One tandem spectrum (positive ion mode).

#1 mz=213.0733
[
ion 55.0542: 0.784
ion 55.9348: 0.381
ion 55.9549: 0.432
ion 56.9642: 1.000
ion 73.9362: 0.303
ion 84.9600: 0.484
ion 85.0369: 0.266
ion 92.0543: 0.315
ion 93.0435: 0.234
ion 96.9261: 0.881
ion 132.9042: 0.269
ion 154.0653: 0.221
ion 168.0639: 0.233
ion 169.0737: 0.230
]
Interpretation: Small ions: 55.0542 C4H7+. Formula: undetermined. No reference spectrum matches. It comes off at 4.3 min.

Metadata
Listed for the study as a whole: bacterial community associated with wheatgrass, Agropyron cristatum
MS platform: Agilent iFunnel 6550 Q-ToF LC/MS System
Study design: Time-course study of the metabolic stability of control and wheatgrass-associated mixed microbial cultures.
Material: mixed microbial culture
Project: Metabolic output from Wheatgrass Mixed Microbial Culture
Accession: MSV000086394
